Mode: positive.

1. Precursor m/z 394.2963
77.0372 [1.1%]
81.0699 [1.7%] (C6H9+)
83.0900 [1.2%]
85.0290 [12.8%] (C4H5O2+)
93.0706 [3.5%] (C7H9+)
105.0677 [1.5%]
119.0846 [1.2%]
123.1174 [1.2%] (C9H15+)
135.0302 [1.3%]
135.1167 [1.3%] (C10H15+)
144.1020 [5.9%] (C7H14NO2+)
147.1015 [1.1%] (C7H15O3+)
149.0995 [2.1%]
152.0795 [1.1%]
157.0549 [1.7%]
173.1330 [1.2%] (C13H17+)
175.1466 [1.9%]
183.0618 [1.2%]
191.1868 [1.7%]
215.1798 [2.6%] (C16H23+)
233.1915 [2.0%] (C16H25O+)
251.2159 [1.2%]
284.1634 [1.5%]
309.1241 [1.1%]
315.0133 [1.2%]
392.2466 [2.4%]
392.2842 [1.6%]
394.2969 [100.0%] (C23H40NO4+ (precursor))
Result: Ion formula probably C23H40NO4+. Confidence 0.89. tR 7.4 min.

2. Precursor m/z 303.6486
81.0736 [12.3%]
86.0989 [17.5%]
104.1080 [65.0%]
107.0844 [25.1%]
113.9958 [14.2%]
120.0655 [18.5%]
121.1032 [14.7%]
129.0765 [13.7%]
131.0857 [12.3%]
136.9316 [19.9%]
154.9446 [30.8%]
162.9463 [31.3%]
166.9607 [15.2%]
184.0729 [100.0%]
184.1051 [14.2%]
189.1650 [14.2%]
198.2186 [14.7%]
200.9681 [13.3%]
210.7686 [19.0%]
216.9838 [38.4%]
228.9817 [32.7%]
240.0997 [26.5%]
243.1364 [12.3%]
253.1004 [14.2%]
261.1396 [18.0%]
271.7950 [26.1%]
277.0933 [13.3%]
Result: No formula scored well. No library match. tR 8.0 min.

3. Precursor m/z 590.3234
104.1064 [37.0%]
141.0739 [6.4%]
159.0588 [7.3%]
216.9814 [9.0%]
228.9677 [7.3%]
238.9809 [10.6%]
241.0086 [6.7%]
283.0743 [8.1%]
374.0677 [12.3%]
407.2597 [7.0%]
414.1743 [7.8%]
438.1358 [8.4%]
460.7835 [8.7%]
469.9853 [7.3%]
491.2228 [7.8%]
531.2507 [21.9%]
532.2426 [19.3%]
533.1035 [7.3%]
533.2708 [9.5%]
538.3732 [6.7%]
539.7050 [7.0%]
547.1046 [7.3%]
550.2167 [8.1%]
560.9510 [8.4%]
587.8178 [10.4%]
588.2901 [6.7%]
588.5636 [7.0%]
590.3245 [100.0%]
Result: A weak lead: LPC 22:6, C30H50NO7P, [M+Na]+. tR 8.0 min.

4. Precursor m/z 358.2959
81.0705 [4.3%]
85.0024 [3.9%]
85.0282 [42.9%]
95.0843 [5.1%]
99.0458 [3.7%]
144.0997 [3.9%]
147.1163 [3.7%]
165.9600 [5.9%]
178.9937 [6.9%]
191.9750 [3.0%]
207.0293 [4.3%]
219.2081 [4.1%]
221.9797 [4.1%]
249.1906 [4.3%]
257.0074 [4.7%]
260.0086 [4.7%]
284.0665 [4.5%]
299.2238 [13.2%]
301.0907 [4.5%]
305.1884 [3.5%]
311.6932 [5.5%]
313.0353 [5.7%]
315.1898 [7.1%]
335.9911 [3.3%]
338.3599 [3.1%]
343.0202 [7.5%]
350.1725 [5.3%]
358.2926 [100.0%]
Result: Mass differences fit C3H9N to 299.2238. Small ions: 85.0282 C4H5O2+, 81.0705 C6H9+. Ranked ion formulas (unconfirmed): C20H40NO4+, score 0.10. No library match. tR 7.4 min.

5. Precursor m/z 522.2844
106.0484 [3.3%]
109.1017 [3.3%]
119.0874 [3.5%]
146.1277 [3.9%]
159.1157 [3.6%]
163.1242 [5.5%]
171.1167 [3.3%]
184.0743 [6.0%] (C5H15NO4P+)
263.2429 [3.3%]
276.0038 [3.8%]
293.0711 [3.8%]
321.9267 [4.5%]
337.2750 [100.0%] (C21H37O3+)
338.2771 [23.1%]
339.2722 [3.3%]
365.0346 [4.9%]
396.4640 [3.5%]
399.2298 [4.5%] (C21H36O5P+)
432.3965 [4.4%]
435.2407 [4.5%]
453.7860 [3.8%]
457.4660 [4.2%]
467.6602 [3.9%]
477.7152 [4.2%]
488.9040 [4.8%]
498.2341 [3.6%]
519.3180 [5.7%]
520.3237 [5.4%]
Result: Ion formula probably C24H45NO9P+. Likely class: Glycerophospholipids. Confidence 0.88. tR 7.8 min.

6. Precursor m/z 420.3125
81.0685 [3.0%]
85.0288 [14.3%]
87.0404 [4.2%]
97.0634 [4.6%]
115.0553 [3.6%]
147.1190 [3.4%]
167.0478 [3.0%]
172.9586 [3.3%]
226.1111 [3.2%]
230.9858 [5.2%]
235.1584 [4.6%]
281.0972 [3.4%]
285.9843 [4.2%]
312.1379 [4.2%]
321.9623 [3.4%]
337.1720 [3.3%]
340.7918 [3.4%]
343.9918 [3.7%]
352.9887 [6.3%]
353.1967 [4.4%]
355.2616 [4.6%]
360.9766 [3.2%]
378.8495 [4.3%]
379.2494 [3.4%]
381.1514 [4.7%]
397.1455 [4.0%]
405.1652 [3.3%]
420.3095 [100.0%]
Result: Small ions: 115.0553 C9H7+, 85.0288 C4H5O2+. No formula scored well. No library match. tR 7.6 min.

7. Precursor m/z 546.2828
79.0527 [5.2%]
104.1067 [6.4%] (C5H14NO+)
119.0882 [5.4%]
121.1020 [7.2%] (C9H13+)
131.0861 [10.8%] (C10H11+)
133.1009 [4.2%] (C10H13+)
147.1198 [8.0%]
148.0005 [4.9%]
159.0306 [4.0%]
173.0157 [4.1%]
177.1616 [5.8%]
184.0760 [4.8%] (C12H10NO+)
185.1319 [6.6%]
203.1789 [10.1%]
204.1793 [6.1%]
260.0545 [5.4%] (C6H15NO8P+)
269.2269 [11.9%] (C20H29+)
270.1940 [4.3%]
288.2388 [4.8%]
335.1796 [4.2%] (C19H28O3P+)
353.1621 [4.0%]
361.2754 [100.0%] (C23H37O3+)
362.2753 [34.3%]
363.2809 [5.7%]
374.2737 [5.4%]
407.2598 [5.2%]
527.0255 [5.5%]
546.2798 [21.4%] (C26H45NO9P+ (precursor))
Result: Ion formula probably C26H45NO9P+. Likely class: Glycerophospholipids. Confidence 0.84. tR 7.8 min.

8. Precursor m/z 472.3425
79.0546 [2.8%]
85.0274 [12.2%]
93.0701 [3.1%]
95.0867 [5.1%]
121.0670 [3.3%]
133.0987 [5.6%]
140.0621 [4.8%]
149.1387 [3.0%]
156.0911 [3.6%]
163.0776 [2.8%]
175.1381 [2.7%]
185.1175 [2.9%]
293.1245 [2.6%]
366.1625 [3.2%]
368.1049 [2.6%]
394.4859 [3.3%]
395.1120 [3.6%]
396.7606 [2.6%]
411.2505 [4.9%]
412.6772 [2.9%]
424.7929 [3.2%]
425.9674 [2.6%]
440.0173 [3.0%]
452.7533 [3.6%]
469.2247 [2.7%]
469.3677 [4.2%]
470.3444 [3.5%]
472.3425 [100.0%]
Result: Small ions: 93.0701 C7H9+, 79.0546 C6H7+. No formula scored well. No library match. tR 8.3 min.

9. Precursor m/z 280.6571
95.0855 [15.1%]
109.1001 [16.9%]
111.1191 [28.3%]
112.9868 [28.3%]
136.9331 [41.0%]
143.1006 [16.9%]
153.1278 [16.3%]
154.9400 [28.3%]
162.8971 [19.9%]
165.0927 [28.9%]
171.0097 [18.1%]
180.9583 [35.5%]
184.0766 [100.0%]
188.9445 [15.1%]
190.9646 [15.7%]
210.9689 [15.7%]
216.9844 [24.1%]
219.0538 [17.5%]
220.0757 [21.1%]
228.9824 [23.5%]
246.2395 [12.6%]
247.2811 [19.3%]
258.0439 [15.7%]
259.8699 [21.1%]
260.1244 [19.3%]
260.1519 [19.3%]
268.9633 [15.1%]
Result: Reads as inorganic or metal-containing ion. This scan alone may not settle the call. Confidence 0.51. tR 8.5 min.

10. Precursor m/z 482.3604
86.0972 [9.2%] (C5H12N+)
104.1077 [43.4%] (C5H14NO+)
105.1104 [4.6%]
125.0002 [19.9%] (C2H6O4P+)
166.0653 [3.0%]
181.0268 [6.5%] (C5H10O5P+)
184.0746 [39.5%] (C5H15NO4P+)
185.0788 [3.8%]
240.1034 [5.6%]
339.2963 [3.7%]
480.3473 [82.1%]
482.3615 [100.0%] (C24H53NO6P+ (precursor))
Result: Composition C24H53NO6P+; not identified further. Likely class: Glycerophospholipids. Confidence 1.00. tR 8.4 min.

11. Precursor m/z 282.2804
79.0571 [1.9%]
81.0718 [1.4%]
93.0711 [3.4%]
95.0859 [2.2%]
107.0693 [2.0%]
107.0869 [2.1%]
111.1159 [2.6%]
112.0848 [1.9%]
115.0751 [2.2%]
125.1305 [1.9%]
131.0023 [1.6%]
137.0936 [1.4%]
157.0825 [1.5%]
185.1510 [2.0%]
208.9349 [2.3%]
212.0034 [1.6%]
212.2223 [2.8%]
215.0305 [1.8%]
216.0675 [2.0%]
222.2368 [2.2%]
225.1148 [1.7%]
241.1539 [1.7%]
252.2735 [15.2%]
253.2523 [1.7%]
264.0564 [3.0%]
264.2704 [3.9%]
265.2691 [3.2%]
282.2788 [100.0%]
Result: Composition C18H36NO+; not identified further. tR 7.6 min.

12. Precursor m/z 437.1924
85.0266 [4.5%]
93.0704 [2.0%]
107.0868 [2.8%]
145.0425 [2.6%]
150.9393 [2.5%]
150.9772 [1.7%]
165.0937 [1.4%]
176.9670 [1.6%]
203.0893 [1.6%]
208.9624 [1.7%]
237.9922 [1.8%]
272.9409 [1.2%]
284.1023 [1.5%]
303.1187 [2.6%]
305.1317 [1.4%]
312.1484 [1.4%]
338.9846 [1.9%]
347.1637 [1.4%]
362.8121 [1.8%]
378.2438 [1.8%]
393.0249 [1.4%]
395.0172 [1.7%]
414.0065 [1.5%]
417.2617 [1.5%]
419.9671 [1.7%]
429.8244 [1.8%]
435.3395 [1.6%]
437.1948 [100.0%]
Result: Ion formula probably C24H30NaO6+. This scan alone may not settle the call. tR 7.5 min.

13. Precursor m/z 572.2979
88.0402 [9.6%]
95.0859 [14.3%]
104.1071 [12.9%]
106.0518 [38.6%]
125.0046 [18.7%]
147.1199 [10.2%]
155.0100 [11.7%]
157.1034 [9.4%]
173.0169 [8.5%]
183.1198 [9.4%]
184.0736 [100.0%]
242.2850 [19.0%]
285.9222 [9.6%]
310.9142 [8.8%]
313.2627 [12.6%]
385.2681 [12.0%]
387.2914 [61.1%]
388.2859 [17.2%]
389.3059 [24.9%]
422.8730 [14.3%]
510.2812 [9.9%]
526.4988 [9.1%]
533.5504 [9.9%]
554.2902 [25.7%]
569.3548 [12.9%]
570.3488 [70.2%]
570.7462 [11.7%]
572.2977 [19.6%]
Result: Mass differences fit H2O to 554.2902. Small ions: 104.1071 C5H14NO+, 95.0859 C7H11+, 88.0402 C3H6NO2+. No formula scored well. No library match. tR 8.3 min.

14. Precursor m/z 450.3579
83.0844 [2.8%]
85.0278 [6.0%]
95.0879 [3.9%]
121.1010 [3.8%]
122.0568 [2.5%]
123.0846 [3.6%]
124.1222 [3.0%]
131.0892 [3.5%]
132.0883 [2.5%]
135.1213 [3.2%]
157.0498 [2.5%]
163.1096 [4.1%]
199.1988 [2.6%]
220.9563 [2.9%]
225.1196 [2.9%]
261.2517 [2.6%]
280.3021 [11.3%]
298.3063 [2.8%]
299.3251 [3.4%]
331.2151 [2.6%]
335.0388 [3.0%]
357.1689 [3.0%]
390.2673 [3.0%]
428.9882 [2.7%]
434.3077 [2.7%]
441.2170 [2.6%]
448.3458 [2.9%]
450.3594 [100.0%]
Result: Ion formula probably C27H48NO4+. This scan alone may not settle the call. tR 8.8 min.

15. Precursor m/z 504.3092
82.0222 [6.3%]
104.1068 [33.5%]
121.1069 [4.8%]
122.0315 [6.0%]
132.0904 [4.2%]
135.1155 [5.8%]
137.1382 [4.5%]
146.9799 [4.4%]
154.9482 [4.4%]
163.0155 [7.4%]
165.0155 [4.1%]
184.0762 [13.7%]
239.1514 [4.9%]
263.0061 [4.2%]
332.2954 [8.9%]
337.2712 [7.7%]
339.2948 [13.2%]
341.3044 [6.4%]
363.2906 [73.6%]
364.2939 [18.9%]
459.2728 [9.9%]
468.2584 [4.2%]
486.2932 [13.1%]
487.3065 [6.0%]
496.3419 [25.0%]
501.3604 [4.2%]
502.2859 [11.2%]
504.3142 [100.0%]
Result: Mass differences fit C2H8NO4P to 363.2906. Small ions: 104.1068 C5H14NO+. No formula scored well. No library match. tR 8.2 min.

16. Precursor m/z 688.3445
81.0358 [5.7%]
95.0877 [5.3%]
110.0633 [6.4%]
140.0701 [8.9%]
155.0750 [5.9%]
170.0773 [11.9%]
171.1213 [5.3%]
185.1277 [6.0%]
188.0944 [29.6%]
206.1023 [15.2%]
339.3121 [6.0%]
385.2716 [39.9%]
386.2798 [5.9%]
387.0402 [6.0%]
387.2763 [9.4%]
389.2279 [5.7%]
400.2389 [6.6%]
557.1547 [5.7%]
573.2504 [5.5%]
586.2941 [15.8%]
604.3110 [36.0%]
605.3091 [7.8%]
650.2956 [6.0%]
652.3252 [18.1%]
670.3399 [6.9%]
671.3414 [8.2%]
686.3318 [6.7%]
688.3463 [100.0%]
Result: Ion formula probably C33H55NO12P+. This scan alone may not settle the call. tR 7.8 min.

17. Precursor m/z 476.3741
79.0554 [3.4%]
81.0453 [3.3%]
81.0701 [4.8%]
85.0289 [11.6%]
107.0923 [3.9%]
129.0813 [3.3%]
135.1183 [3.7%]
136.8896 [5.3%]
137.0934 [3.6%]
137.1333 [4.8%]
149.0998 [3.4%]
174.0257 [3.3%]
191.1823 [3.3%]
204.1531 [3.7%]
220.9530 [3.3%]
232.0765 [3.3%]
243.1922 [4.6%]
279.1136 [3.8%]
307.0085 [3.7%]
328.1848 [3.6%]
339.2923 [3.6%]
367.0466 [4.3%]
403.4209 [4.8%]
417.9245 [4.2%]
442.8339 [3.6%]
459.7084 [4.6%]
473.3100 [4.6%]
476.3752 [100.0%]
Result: Ion formula probably C29H50NO4+. tR 8.9 min.

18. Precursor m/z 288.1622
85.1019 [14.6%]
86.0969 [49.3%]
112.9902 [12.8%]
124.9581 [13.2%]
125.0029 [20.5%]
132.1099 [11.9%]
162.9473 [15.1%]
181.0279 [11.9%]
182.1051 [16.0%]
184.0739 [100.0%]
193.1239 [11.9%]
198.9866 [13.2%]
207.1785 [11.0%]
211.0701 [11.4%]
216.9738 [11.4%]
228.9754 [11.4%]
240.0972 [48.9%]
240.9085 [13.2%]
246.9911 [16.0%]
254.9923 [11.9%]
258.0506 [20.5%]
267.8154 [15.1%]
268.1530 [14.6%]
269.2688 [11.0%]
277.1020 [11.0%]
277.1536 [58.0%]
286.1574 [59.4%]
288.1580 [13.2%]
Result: Small ions: 86.0969 C5H12N+, 85.1019 C6H13+. No formula scored well. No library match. tR 8.1 min.

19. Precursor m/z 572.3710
105.0722 [4.0%]
106.0497 [5.6%] (C3H8NO3+)
109.1021 [4.2%] (C8H13+)
125.0002 [4.1%] (C2H6O4P+)
173.0198 [4.3%]
184.0115 [3.2%]
184.0738 [100.0%] (C5H15NO4P+)
185.0767 [12.4%]
219.2245 [4.1%]
389.3064 [19.0%] (C25H41O3+)
402.3028 [5.6%] (C25H40NO3+)
445.2598 [3.2%]
544.3409 [3.3%]
556.2964 [3.8%]
570.3350 [5.8%]
572.3716 [62.5%] (C30H55NO7P+ (precursor))
Result: C30H55NO7P+; most likely C30H54NO7P as [M+H]+. No structure assigned. Confidence 0.78. tR 8.5 min.

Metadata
Source: Mus musculus
Mass spectrometer: Bruker impact HD (Q-TOF)
Preparation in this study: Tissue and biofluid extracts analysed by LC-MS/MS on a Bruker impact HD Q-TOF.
Material: placenta
Treatment: saline (vehicle control)
Time: embryonic day 17.5
Dataset: Maternal and fetal metabolites during MIA (mouse) E17.5
Accession: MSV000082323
